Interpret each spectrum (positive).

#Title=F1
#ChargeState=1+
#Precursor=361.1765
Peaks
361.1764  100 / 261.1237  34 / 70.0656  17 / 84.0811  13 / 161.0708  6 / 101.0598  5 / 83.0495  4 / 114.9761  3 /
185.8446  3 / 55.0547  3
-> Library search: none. Tentative formulas, best first: C19H25N2O5+ (score 0.50, explains 86%). Fragments with one fitting formula: 101.0598 C5H9O2+, 84.0811 C5H10N+, 83.0495 C5H7O+, 70.0656 C4H8N+, 55.0547 C4H7+. Often a marker: 84.0811 (lysine or pipecolate immonium), 70.0656 (proline immonium); isomers are possible. Retention 2.6 min.

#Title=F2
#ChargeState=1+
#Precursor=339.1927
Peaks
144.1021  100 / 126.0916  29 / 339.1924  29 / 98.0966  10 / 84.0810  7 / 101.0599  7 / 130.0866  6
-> Best ion formula, uncertain: C17H27N2O5+. A better scan would help confirm this. Estimated probability 0.83. Retention 2.7 min.
Peaks: m/z 339.1924 precursor; m/z 144.1021 C7H14NO2+; m/z 130.0866 C6H12NO2+; m/z 126.0916 C7H12NO+; m/z 101.0599 C5H9O2+; m/z 98.0966 C6H12N+; m/z 84.0810 C5H10N+

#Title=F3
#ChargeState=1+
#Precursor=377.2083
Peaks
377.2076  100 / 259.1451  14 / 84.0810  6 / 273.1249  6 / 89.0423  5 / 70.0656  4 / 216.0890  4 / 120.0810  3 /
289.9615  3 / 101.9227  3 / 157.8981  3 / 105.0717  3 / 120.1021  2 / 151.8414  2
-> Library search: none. Formula: undetermined. Fragments with one fitting formula: 120.1021 C5H14NO2+, 120.0810 C8H10N+, 84.0810 C5H10N+, 70.0656 C4H8N+. Often a marker: 120.0810 (phenylalanine immonium), 84.0810 (lysine or pipecolate immonium), 70.0656 (proline immonium); isomers are possible. Retention 2.7 min.

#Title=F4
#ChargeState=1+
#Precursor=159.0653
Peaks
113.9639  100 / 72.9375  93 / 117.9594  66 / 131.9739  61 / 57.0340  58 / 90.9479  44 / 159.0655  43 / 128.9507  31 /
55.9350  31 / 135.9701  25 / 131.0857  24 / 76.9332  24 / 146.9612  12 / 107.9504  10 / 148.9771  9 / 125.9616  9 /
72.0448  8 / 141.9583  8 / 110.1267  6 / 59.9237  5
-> Best ion formula, uncertain: C7H11O4+. A better scan would help confirm this. Some main peaks are unassigned, so the spectrum may be mixed. Retention 2.6 min.

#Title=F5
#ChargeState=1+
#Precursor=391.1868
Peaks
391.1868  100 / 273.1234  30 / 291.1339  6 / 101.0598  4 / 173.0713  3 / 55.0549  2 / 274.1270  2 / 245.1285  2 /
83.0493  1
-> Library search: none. Tentative formulas, best first: C20H27N2O6+ (score 0.53, explains 90%). If C20H27N2O6+: peaks explained: 291.1339 C15H19N2O4+, 273.1234 C15H17N2O3+, 245.1285 C14H17N2O2+, 173.0713 C10H9N2O+, 101.0598 C5H9O2+, 83.0493 C5H7O+, 55.0549 C4H7+. Retention 2.6 min.

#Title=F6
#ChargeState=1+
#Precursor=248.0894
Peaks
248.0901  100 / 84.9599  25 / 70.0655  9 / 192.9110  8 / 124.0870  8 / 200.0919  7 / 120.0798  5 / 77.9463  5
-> The ion is C11H15NNaO4+. This ion alone may not settle the call. Retention 2.6 min.

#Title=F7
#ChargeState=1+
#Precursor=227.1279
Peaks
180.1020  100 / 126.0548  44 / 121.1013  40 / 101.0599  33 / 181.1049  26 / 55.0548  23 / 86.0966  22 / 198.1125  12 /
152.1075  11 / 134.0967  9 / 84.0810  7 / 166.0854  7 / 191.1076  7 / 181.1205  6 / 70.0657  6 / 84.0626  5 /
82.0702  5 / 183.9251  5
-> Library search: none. Formula: undetermined. Fragments with one fitting formula: 152.1075 C9H14NO+, 134.0967 C9H12N+, 121.1013 C9H13+, 101.0599 C5H9O2+, 86.0966 C5H12N+, 84.0810 C5H10N+, 70.0657 C4H8N+, 55.0548 C4H7+. Often a marker: 86.0966 (leucine or isoleucine immonium); isomers are possible. Retention 2.7 min.

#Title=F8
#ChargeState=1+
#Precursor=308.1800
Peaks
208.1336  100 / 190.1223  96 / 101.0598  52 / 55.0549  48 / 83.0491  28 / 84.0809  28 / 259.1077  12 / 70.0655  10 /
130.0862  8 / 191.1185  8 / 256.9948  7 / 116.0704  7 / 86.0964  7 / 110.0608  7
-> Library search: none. Formula: undetermined. Fragments with one fitting formula: 116.0704 C5H10NO2+, 110.0608 C6H8NO+, 86.0964 C5H12N+, 84.0809 C5H10N+, 70.0655 C4H8N+, 55.0549 C4H7+. Often a marker: 84.0809 (lysine or pipecolate immonium); isomers are possible. Retention 2.6 min.

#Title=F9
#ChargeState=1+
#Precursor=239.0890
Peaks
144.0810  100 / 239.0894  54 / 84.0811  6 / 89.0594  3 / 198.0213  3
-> Best ion formula, uncertain: C10H16NaO5+. This ion alone may not settle the call. Some main peaks are unassigned, so the spectrum may be mixed. Retention 2.6 min.

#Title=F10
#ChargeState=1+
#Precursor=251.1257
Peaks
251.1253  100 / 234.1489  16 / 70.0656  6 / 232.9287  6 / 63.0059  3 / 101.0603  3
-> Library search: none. Formula: undetermined. Fragments with one fitting formula: 101.0603 C5H9O2+, 70.0656 C4H8N+. Often a marker: 70.0656 (proline immonium); isomers are possible. Retention 2.6 min.

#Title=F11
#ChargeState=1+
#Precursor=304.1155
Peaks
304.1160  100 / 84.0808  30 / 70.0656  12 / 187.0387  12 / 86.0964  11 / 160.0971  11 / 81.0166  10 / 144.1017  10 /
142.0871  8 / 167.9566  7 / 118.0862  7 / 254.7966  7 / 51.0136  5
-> Best ion formula, uncertain: C14H19NNaO5+. Estimated probability 0.55. Retention 2.6 min.
Peaks: m/z 304.1160 precursor; m/z 187.0387 C11H7O3+; m/z 160.0971 C7H14NO3+; m/z 144.1017 C7H14NO2+; m/z 142.0871 C7H12NO2+; m/z 118.0862 C5H12NO2+; m/z 86.0964 C5H12N+; m/z 84.0808 C5H10N+; m/z 70.0656 C4H8N+

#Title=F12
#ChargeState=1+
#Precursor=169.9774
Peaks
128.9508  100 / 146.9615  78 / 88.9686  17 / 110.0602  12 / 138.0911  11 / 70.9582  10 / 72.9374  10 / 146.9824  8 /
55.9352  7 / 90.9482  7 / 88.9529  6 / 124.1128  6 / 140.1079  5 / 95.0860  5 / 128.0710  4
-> Likely iron adduct ion: FeC4H6N2O2+. Estimated probability 0.91. Retention 2.6 min.

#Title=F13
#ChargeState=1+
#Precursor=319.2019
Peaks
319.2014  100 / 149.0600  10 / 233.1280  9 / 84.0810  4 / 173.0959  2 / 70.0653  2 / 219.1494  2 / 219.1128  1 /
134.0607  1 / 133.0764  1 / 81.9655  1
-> Best ion formula, uncertain: C18H27N2O3+. A better scan would help confirm this. Estimated probability 0.71. Retention 2.6 min.
Peaks: m/z 319.2014 precursor; m/z 233.1280 C13H17N2O2+ (C5H10O lost); m/z 219.1494 C13H19N2O+; m/z 219.1128 C12H15N2O2+; m/z 173.0959 C12H13O+; m/z 149.0600 C9H9O2+; m/z 134.0607 C8H8NO+; m/z 133.0764 C8H9N2+; m/z 84.0810 C5H10N+; m/z 70.0653 C4H8N+

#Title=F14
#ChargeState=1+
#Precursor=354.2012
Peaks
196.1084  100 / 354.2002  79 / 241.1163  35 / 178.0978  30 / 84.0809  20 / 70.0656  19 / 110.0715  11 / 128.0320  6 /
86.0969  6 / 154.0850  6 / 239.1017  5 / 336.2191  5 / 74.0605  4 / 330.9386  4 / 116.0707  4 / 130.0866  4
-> Likely formula C15H29N3O5 ([M+Na]+, ion C15H29N3NaO5+). A better scan would help confirm this. Estimated probability 0.84. Retention 2.6 min.
Peaks: m/z 354.2002 precursor; m/z 241.1163 C9H18N2NaO4+; m/z 239.1017 C9H16N2NaO4+; m/z 196.1084 C9H14N3O2+; m/z 178.0978 C9H12N3O+; m/z 154.0850 C6H13NNaO2+; m/z 130.0866 C6H12NO2+; m/z 128.0320 C3H7NNaO3+; m/z 116.0707 C5H10NO2+; m/z 110.0715 C5H8N3+; m/z 86.0969 C5H12N+; m/z 84.0809 C5H10N+; m/z 74.0605 C3H8NO+; m/z 70.0656 C4H8N+

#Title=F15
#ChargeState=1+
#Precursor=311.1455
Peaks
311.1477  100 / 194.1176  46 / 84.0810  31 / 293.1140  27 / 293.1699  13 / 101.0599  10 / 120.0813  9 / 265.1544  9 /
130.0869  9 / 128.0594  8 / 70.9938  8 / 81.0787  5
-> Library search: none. Formula: undetermined. Fragments with one fitting formula: 130.0869 C6H12NO2+, 101.0599 C5H9O2+, 84.0810 C5H10N+. Often a marker: 84.0810 (lysine or pipecolate immonium); isomers are possible. Retention 2.6 min.

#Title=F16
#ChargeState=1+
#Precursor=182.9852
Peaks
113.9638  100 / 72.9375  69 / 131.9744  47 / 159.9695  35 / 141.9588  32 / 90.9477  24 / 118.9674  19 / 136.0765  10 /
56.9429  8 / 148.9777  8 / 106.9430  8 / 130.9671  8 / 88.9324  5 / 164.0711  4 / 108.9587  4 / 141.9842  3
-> Likely inorganic or metal-containing ion. Estimated probability 0.80. Retention 2.6 min.

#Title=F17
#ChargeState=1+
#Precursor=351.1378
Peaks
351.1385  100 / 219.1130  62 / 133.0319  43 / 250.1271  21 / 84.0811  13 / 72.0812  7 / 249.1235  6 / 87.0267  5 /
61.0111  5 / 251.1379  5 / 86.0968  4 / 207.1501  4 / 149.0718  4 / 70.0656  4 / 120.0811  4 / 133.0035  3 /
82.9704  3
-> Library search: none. Tentative formulas, best first: C17H23N2O4S+ (score 0.46, explains 92%). Fragments with one fitting formula: 120.0811 C8H10N+, 86.0968 C5H12N+, 84.0811 C5H10N+, 72.0812 C4H10N+, 70.0656 C4H8N+. Often a marker: 84.0811 (lysine or pipecolate immonium); isomers are possible. Retention 2.6 min.

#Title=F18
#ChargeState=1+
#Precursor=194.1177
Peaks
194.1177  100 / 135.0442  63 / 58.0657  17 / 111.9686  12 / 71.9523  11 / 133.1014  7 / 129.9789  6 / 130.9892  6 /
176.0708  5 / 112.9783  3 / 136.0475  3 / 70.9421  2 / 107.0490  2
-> Likely formula C11H16NO2 ([M]+, ion C11H16NO2+). Estimated probability 0.80. Retention 2.6 min.
Peaks: m/z 194.1177 precursor; m/z 135.0442 C8H7O2+ (C3H9N lost); m/z 133.1014 C10H13+ (CH3NO2 lost); m/z 58.0657 C3H8N+
Structure candidates for C11H16NO2 [M]+, most likely first: (4-carboxyphenyl)methyl-trimethylazanium, C[N+](C)(C)Cc1ccc(C(=O)O)cc1, p=0.48; (3-carboxyphenyl)methyl-trimethylazanium, C[N+](C)(C)Cc1cccc(C(=O)O)c1, p=0.03; something else, p=0.49

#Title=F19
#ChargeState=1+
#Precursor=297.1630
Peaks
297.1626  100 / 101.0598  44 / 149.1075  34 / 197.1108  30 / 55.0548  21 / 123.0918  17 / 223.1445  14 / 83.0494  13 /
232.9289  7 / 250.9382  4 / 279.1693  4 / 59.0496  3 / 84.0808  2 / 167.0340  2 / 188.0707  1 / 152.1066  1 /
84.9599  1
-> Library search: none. Tentative formulas, best first: C15H25N2O2S+ (score 0.46, explains 80%). Fragments with one fitting formula: 149.1075 C9H13N2+, 123.0918 C7H11N2+, 101.0598 C5H9O2+, 84.0808 C5H10N+, 83.0494 C5H7O+, 59.0496 C3H7O+, 55.0548 C4H7+. Retention 2.6 min.

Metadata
Species: Rattus norvegicus
Acquired on: Q Exactive
Preparation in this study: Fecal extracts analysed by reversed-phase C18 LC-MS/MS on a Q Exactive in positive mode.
Material: feces
Treatment: control diet
Title: ONR Primary - Rat - fecal
